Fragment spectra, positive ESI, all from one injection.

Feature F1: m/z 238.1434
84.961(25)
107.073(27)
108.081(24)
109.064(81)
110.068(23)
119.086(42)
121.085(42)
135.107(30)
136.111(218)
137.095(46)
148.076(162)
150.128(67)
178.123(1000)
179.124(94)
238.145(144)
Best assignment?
Ion C13H20NO3+, likely [M+H]+ of C13H19NO3; structure open. Retention time: 293 s.
Peak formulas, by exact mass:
109.064 C7H9O+
119.086 C9H11+
121.085 C5H13O3+
137.095 C9H13O+
148.076 C9H10NO+ (loss of C4H10O2)
178.123 C11H16NO+ (loss of C2H4O2)
238.145 C13H20NO3+ (precursor)

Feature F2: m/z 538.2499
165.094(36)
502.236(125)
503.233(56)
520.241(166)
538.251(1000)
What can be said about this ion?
Ion formula probably C30H34F2N3O4+. This scan alone may not settle the call. Retention time: 299 s.
Peak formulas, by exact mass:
165.094 C10H12FN+•
503.233 C30H32FN2O4+ (loss of H2FN)
520.241 C30H32F2N3O3+ (loss of H2O)
538.251 C30H34F2N3O4+ (precursor)
Chance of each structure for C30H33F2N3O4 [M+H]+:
CC(C)(O)c1ccc(CN2CCC(c3ccc4ncc(C5CCC(=O)NC5=O)cc4c3F)C(C)(O)C2)cc1F: 17%
Cc1cccc(C(F)F)c1Oc1ccc(C(C)(C)O)cc1-c1cn(C)c(=O)c2[nH]c(C(=O)NC(C)(C)C)cc12: 4%
not listed: 79%

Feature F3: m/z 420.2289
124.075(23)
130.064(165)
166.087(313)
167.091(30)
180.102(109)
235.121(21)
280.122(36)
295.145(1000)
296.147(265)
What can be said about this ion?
Ion formula probably C25H30N3O3+. Retention time: 301 s.
Peak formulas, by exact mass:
130.064 C9H8N+
166.087 C9H12NO2+
180.102 C10H14NO2+
295.145 C18H19N2O2+

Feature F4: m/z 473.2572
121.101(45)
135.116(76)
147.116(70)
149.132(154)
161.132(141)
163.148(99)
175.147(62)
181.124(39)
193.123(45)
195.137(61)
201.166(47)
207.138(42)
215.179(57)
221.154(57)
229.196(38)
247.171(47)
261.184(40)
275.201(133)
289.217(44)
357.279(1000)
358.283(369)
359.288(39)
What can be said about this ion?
Ion formula C24H41O7S+; adduct and structure open. Retention time: 311 s.

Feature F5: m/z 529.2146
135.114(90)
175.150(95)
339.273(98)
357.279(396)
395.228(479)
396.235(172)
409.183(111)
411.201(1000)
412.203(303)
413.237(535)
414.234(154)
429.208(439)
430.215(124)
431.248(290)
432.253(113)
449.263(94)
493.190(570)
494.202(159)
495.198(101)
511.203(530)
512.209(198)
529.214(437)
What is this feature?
Candidate ion formulas, none certain: C23H37N4O6S2+ (score 0.09, explains 78%). Losses from the precursor: H2O to 511.203, 2 H2O to 493.190. Retention time: 312 s.

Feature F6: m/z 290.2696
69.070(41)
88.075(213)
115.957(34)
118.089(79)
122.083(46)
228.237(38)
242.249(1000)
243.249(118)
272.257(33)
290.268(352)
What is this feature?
Ion formula probably C16H36NO3+. This ion alone may not settle the call. Retention time: 314 s.

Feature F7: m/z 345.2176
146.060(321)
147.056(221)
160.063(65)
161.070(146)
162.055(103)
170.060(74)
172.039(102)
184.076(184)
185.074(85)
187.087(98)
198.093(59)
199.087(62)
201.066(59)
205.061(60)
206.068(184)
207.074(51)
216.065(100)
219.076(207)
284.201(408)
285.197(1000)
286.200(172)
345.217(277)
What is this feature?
Ion C20H29N2O3+, likely [M+H]+ of C20H28N2O3; structure open. Retention time: 319 s.
Peak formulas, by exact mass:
146.060 C9H8NO+
147.056 C8H7N2O+
161.070 C9H9N2O+
162.055 C9H8NO2+
170.060 C11H8NO+
172.039 C10H6NO2+
184.076 C12H10NO+
187.087 C11H11N2O+
199.087 C12H11N2O+
201.066 C11H9N2O2+
205.061 C10H9N2O3+
206.068 C10H10N2O3+•
216.065 C12H10NO3+
219.076 C11H11N2O3+
284.201 C19H26NO+ (loss of CH3NO2)
345.217 C20H29N2O3+ (precursor)

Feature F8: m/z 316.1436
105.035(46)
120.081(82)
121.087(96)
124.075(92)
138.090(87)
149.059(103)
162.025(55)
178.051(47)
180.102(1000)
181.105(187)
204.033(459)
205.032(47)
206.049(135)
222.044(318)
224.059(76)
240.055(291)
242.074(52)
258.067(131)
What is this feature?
Probably not a sample metabolite as such: calcium adduct ion, CaC13H26NO5+. Retention time: 320 s.

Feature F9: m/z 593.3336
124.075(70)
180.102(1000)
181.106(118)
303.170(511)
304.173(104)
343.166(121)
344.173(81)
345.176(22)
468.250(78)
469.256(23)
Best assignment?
[M+H]+ of C33H44N4O6; best candidate, uncertain: Urobilinogen, CCC1=C(C)C(Cc2[nH]c(Cc3[nH]c(CC4NC(=O)C(C)=C4CC)c(C)c3CCC(=O)O)c(CCC(=O)O)c2C)NC1=O. Retention time: 321 s.
Peak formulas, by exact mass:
124.075 C7H10NO+
180.102 C10H14NO2+
303.170 C17H23N2O3+
343.166 C19H23N2O4+
Chance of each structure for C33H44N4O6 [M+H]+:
Urobilinogen, CCC1=C(C)C(Cc2[nH]c(Cc3[nH]c(CC4NC(=O)C(C)=C4CC)c(C)c3CCC(=O)O)c(CCC(=O)O)c2C)NC1=O: 65%
CCC1=C(C)C(Cc2[nH]c(Cc3[nH]c(CC4NC(=O)C(CC)=C4C)c(C)c3CCC(=O)O)c(CCC(=O)O)c2C)NC1=O: 6%
not listed: 29%

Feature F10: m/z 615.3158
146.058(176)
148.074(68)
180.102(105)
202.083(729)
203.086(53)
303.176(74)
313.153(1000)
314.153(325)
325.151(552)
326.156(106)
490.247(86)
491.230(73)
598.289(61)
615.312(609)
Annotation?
[M+Na]+ of C33H44N4O6; best candidate, uncertain: Urobilinogen, CCC1=C(C)C(Cc2[nH]c(Cc3[nH]c(CC4NC(=O)C(C)=C4CC)c(C)c3CCC(=O)O)c(CCC(=O)O)c2C)NC1=O. Retention time: 322 s.
Peak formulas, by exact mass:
146.058 C7H9NNaO+
180.102 C10H14NO2+
202.083 C10H13NNaO2+
303.176 C13H28NaO6+
598.289 C33H41N3NaO6+ (loss of NH3)
615.312 C33H44N4NaO6+ (precursor)
Chance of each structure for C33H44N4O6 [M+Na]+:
Urobilinogen, CCC1=C(C)C(Cc2[nH]c(Cc3[nH]c(CC4NC(=O)C(C)=C4CC)c(C)c3CCC(=O)O)c(CCC(=O)O)c2C)NC1=O: 55%
CCC1=C(C)C(Cc2[nH]c(Cc3[nH]c(CC4NC(=O)C(CC)=C4C)c(C)c3CCC(=O)O)c(CCC(=O)O)c2C)NC1=O: 16%
not listed: 29%

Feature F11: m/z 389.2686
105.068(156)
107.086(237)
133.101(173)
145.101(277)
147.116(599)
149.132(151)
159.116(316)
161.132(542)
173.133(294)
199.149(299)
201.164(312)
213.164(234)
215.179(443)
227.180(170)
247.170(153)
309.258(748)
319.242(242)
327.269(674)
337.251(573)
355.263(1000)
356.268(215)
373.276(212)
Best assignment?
Ion formula C24H37O4+; adduct and structure open. Retention time: 325 s.
Peak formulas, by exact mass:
107.086 C8H11+
133.101 C10H13+
145.101 C11H13+
147.116 C11H15+
149.132 C11H17+
159.116 C12H15+
161.132 C12H17+
173.133 C13H17+
199.149 C15H19+
201.164 C15H21+
213.164 C16H21+
215.179 C16H23+
247.170 C16H23O2+
309.258 C23H33+ (loss of CH4O4)
Chance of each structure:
3,12-Diketocholanic acid, CC(CCC(=O)O)C1CCC2C3CCC4CC(=O)CCC4(C)C3CC(=O)C12C as [M+H]+: 6%
3-alpha-7-beta-12-keto, CC(CCC(=O)O)C1CCC2C3C(O)CC4CC(O)CCC4(C)C3CC(=O)C12C as [M+H-H2O]+: 5%
not listed: 89%

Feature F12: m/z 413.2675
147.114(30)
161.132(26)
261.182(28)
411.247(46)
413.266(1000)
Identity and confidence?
Ion C24H38NaO4+, likely [M+Na]+ of C24H38O4; structure open. Retention time: 328 s.
Peak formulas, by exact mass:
161.132 C12H17+
261.182 C15H26NaO2+
413.266 C24H38NaO4+ (precursor)
Chance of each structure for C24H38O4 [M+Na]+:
Apocholic acid, CC(CCC(=O)O)C1CCC2=C3CCC4CC(O)CCC4(C)C3CC(O)C21C: 39%
CCC=CC=CC=CCCCCCCCCC1(C)CC2(C)OC(=O)CC2OO1: 10%
not listed: 51%

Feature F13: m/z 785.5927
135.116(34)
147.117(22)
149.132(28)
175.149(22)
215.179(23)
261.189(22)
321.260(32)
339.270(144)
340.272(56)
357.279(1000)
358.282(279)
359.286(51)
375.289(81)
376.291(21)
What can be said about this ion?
Ion formula C48H81O8+; adduct and structure open. This scan alone may not settle the call. Retention time: 336 s.
Peak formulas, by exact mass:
357.279 C24H37O2+
375.289 C24H39O3+
Chance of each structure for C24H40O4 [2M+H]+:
Deoxycholic acid, CC(CCC(=O)O)C1CCC2C3CCC4CC(O)CCC4(C)C3CC(O)C12C: 30%
not listed: 70%

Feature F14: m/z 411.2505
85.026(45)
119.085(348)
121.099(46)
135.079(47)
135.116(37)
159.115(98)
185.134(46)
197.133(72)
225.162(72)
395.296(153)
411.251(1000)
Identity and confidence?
Ion formula probably C24H36NaO4+. Retention time: 344 s.
Peak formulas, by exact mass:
85.026 C2H6NaO2+
119.085 C9H11+
135.079 C9H11O+
135.116 C10H15+
197.133 C15H17+
225.162 C17H21+
411.251 C24H36NaO4+ (precursor)
Chance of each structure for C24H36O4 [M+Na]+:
Cyahookerin B, CC(C)C1=C2C3CC4OC(O)(C=C4C4OC(C)C(C)O4)C3(C)CCC2(C)CC1: 11%
C=CCC=CCC=CCCCCCCCc1c(O)c(OC)cc(OCC)c1O: 7%
not listed: 82%

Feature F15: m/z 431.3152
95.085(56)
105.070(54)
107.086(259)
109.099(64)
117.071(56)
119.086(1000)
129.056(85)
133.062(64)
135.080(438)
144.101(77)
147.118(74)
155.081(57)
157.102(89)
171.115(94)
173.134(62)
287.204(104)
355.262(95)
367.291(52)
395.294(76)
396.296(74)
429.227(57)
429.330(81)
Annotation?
Ion formula C27H43O4+; adduct and structure open. This scan alone may not settle the call. Retention time: 346 s.
Peak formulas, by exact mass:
95.085 C7H11+
105.070 C8H9+
107.086 C8H11+
119.086 C9H11+
135.080 C9H11O+
355.262 C24H35O2+ (loss of C3H8O2)
395.294 C27H39O2+ (loss of 2 H2O)
Chance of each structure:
CC(CCCC(C)C1CCC2C3C(O)CC4CC(O)C(O)CC4(C)C3CC(O)C12C)C(=O)O as [M+H-2H2O]+: 12%
CC1=C(CCC(C)CO)OC2CC3C4CCC5CC(O)CCC5(C)C4CC(=O)C3(C)C12 as [M+H]+: 5%
not listed: 83%

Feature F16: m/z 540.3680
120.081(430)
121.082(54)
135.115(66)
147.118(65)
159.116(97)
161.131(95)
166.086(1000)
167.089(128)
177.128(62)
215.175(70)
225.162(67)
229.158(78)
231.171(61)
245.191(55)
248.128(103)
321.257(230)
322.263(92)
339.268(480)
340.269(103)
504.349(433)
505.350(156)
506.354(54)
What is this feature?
Likely Phe-DCA, CC(CCC(=O)NC(Cc1ccccc1)C(=O)O)C1CCC2C3CCC4CC(O)CCC4(C)C3CC(O)C12C (C33H49NO5, [M+H]+). Retention time: 376 s.
Peak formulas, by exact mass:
120.081 C8H10N+ phenylalanine immonium
159.116 C12H15+
166.086 C9H12NO2+ (piece *NC(Cc1ccccc1)C(=O)O)
177.128 C12H17O+
225.162 C17H21+
229.158 C16H21O+
248.128 C14H18NO3+ (piece *C(C)CCC(=O)NC(Cc1ccccc1)C(=O)O)
321.257 C24H33+
339.268 C24H35O+
Chance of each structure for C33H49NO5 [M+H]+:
Phe-DCA, CC(CCC(=O)NC(Cc1ccccc1)C(=O)O)C1CCC2C3CCC4CC(O)CCC4(C)C3CC(O)C12C: 72%
Phenylalanine conjugated chenodeoxycholic acid, CC(CCC(=O)NC(Cc1ccccc1)C(=O)O)C1CCC2C3C(O)CC4CC(O)CCC4(C)C3CCC12C: 4%
not listed: 24%

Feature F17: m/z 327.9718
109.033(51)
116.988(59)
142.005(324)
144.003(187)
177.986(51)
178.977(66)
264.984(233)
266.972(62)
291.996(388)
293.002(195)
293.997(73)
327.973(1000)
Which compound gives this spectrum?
Ion C9H6Cl2F6NO+, likely [M+H]+ of C9H5Cl2F6NO; structure open. Retention time: 382 s.
Peak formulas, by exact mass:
142.005 C6H5ClNO+
144.003 C3H5ClF2NO+
177.986 C6H3ClF2NO+
264.984 C8H4ClF6O+ (loss of CH2ClN)
291.996 C9H5ClF6NO+ (loss of HCl)
293.002 C9H6ClF6NO+•
327.973 C9H6Cl2F6NO+ (precursor)
Chance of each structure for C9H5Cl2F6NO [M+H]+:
2,5-dichloro-4-(1,1,2,3,3,3-hexafluoropropoxy)aniline, Nc1cc(Cl)c(OC(F)(F)C(F)C(F)(F)F)cc1Cl: 48%
Nc1c(Cl)cc(OC(F)(F)C(F)C(F)(F)F)cc1Cl (in silico): 3%
not listed: 49%

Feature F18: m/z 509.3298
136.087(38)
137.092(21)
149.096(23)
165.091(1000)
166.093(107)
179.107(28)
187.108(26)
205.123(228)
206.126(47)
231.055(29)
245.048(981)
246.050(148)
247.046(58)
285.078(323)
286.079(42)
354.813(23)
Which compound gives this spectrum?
Ion C29H49O5S+, likely [M+H]+ of C29H48O5S; structure open. Retention time: 388 s.
Peak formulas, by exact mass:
165.091 C10H13O2+
245.048 C10H13O5S+
285.078 C13H17O5S+
Chance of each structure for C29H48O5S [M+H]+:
Cc1c(C)c2c(c(C)c1OS(=O)(=O)O)CCC(C)(C=CCC(C)CCCC(C)CCCC(C)C)O2 (in silico): 10%
not listed: 90%

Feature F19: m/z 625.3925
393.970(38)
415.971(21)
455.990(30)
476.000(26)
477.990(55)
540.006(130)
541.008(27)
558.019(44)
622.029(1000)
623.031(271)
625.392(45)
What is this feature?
Ion formula probably C34H57O10+. The call may need more than this one scan. Much of the strong signal is not assigned to this ion. Retention time: 401 s.

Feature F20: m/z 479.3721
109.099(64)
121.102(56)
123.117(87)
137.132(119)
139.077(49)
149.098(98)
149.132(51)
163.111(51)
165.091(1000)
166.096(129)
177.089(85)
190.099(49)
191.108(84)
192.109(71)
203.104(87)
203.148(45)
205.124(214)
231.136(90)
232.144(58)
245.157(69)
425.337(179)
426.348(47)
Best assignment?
Tentatively Cc1c(C)c2c(c(C)c1O)CCC(C)(CCCC(C)CCCC(C)(O)CCC(O)C(C)(C)O)O2 or a related isomer (C29H50O5, [M+H]+). Class: Prenol lipids. This scan alone may not settle the call. Retention time: 403 s.
Peak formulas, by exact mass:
123.117 C9H15+
137.132 C10H17+
149.132 C11H17+
163.111 C11H15O+
165.091 C10H13O2+
Chance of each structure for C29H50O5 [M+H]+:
Cc1c(C)c2c(c(C)c1O)CCC(C)(CCCC(C)CCCC(C)(O)CCC(O)C(C)(C)O)O2: 37%
Cc1c(C)c2c(c(C)c1O)CCC(C)(CCCC(CO)CCCC(CO)CCCC(C)CO)O2: 7%
CCC(O)C(O)CCC(C)(O)CCCC(C)CCCC1(C)CCc2c(C)c(O)c(C)c(C)c2O1: 5%
not listed: 51%

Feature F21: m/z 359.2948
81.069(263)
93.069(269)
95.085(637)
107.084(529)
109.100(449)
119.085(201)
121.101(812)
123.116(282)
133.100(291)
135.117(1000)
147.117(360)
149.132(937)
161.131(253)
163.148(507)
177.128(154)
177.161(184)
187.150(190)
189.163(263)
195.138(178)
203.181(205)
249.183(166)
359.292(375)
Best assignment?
[M+H-H2O]+ of C24H40O3; best candidate, uncertain: Lithocholic acid, CC(CCC(=O)O)C1CCC2C3CCC4CC(O)CCC4(C)C3CCC12C. Retention time: 416 s.
Peak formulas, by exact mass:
81.069 C6H9+
93.069 C7H9+
95.085 C7H11+
107.084 C8H11+
119.085 C9H11+
121.101 C9H13+
123.116 C9H15+
133.100 C10H13+
135.117 C10H15+
147.117 C11H15+
149.132 C11H17+
161.131 C12H17+
163.148 C12H19+
177.128 C12H17O+
189.163 C14H21+
195.138 C12H19O2+
249.183 C16H25O2+
359.292 C24H39O2+ (precursor)
Chance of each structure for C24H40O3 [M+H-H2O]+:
Lithocholic acid, CC(CCC(=O)O)C1CCC2C3CCC4CC(O)CCC4(C)C3CCC12C: 60%
CC(CCC(=O)O)C1CCC2C3CCC4CCCC(O)C4(C)C3CCC12C: 4%
7alpha-Hydroxy-5beta-cholan-24-oic Acid, CC(CCC(=O)O)C1CCC2C3C(O)CC4CCCCC4(C)C3CCC12C: 3%
not listed: 33%

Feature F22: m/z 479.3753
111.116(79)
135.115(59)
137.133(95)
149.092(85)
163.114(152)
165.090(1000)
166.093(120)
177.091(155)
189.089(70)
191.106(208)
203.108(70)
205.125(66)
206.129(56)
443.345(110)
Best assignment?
Ion C29H51O5+, likely [M+H]+ of C29H50O5; structure open. This scan alone may not settle the call. Retention time: 440 s.
Peak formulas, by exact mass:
111.116 C8H15+
165.090 C10H13O2+
177.091 C11H13O2+
191.106 C12H15O2+
Chance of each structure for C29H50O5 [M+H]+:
Cc1c(C)c2c(c(C)c1O)CCC(C)(CCCC(C)CCCC(C)(O)CCC(O)C(C)(C)O)O2: 24%
Cc1c(C)c2c(c(C)c1O)CCC(C)(CCCC(CO)CCCC(CO)CCCC(C)CO)O2: 8%
CCC(O)C(O)CCC(C)(O)CCCC(C)CCCC1(C)CCc2c(C)c(O)c(C)c(C)c2O1: 6%
not listed: 62%

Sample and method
Source: Acinonyx jubatus
MS platform: maXis
Material: feces
Health: healthy
Data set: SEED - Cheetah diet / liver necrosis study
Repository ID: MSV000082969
